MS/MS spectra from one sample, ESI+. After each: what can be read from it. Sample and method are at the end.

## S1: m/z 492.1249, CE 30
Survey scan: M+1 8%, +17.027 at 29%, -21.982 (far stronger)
# MAJOR [above 25% of base peak]
267.0428 [C9H12N2NaO4S+], 330.0746 [C10H17N3NaO6S+], 412.1138, 492.1303 [C16H27N3NaO11S+ (precursor)]
# MINOR [below 25%]
201.0310, 204.0842, 296.0758 [C11H15NNaO7+], 313.0464 [C10H14N2NaO6S+], 314.0841, 328.0931, 372.0816, 430.1217 [C15H23N2NaO11+•], 448.1321, 474.1159 [C16H25N3NaO10S+ (loss of H2O)]
C16H27N3NaO11S+; most likely C16H27N3O11S as [M+Na]+. No structure assigned. Class: Carboxylic acids and derivatives. Retention 109 s.
Candidates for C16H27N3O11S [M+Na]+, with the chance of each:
O=C(O)CNC(=O)C(CS)NC(=O)CCC(NC1OC(CO)C(O)C(O)C1O)C(=O)O: 0.15
O=C(O)CNC(=O)C(CS)NC(=O)CCC(NCC1(O)OCC(O)C(O)C1O)C(=O)O: 0.03
other: 0.82

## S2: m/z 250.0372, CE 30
# MAJOR [above 25% of base peak]
186.0228 [C7H8NO3S+ (loss of CH2O2 + H2O)], 204.0322
# MINOR [below 25%]
102.0553 [C4H8NO2+], 104.0536 [C4H10NS+], 128.0353 [C5H6NO3+], 140.0167 [C6H6NOS+], 146.0457, 158.0266 [C6H8NO2S+ (loss of C2H4O4)], 161.0968, 161.9672, 175.0545, 203.0489, 221.0579, 250.0376 [C8H12NO6S+ (precursor)]
C8H12NO6S+; most likely C8H11NO6S as [M+H]+. No structure assigned. Retention 109 s.

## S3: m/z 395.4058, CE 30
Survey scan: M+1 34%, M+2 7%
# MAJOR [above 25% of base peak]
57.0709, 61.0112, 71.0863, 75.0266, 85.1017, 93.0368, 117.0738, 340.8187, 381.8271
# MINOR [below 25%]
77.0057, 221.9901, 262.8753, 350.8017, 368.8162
Fragments with one fitting formula: 85.1017 C6H13+, 71.0863 C5H11+. Retention 109 s.

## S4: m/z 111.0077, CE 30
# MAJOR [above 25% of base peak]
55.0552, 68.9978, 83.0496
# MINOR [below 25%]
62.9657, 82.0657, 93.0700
Ion formula C5H3O3+; adduct and structure open. May be an in-source fragment. Retention 109 s.

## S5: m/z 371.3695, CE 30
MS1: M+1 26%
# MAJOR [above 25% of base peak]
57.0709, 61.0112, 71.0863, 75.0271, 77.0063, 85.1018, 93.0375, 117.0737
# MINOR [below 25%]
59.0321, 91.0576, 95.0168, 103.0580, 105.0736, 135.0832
Fragments with one fitting formula: 85.1018 C6H13+, 71.0863 C5H11+. Retention 110 s.

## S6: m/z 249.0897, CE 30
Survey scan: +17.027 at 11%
# MAJOR [above 25% of base peak]
186.0228 [C7H8NO3S+ (loss of C2H9NO)], 221.0581, 249.0916 [C9H17N2O4S+ (precursor)]
# MINOR [below 25%]
64.0223 [CH6NS+], 72.0818 [C4H10N+], 85.0290 [C4H5O2+], 102.0552 [C4H8NO2+], 131.0271 [C4H7N2OS+], 158.0273 [C6H8NO2S+ (loss of C3H9NO2)], 161.0968, 175.0545 [C6H11N2O2S+ (loss of C3H6O2)], 189.0757, 203.0490 [C7H11N2O3S+ (loss of C2H6O)], 204.0322 [C7H10NO4S+ (loss of C2H7N)]
Best ion formula, uncertain: C9H17N2O4S+. Another ion of the same compound would help confirm this. Retention 110 s.

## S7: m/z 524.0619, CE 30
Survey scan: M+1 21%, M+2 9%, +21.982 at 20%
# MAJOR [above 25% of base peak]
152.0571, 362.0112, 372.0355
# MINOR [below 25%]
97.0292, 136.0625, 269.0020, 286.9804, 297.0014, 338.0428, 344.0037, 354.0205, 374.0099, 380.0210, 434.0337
Losses from the precursor: C6H10O5 to 362.0112. Fragments with one fitting formula: 97.0292 C5H5O2+. Retention 110 s.

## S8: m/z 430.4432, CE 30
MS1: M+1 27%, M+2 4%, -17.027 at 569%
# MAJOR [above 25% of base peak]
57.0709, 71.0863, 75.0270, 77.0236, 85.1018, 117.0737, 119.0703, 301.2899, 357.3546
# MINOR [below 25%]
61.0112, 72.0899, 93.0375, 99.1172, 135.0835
Fragments with one fitting formula: 119.0703 C5H11O3+, 99.1172 C7H15+, 85.1018 C6H13+, 77.0236 C2H5O3+, 71.0863 C5H11+. Retention 110 s.

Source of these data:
Species: Homo sapiens
Instrument: Agilent 6545 QTOF
Genotype: KDM2B knockdown (shKDM2B)
Material: breast cancer cells
Extract: 80% methanol
Strain: MDA-MB-231
Sample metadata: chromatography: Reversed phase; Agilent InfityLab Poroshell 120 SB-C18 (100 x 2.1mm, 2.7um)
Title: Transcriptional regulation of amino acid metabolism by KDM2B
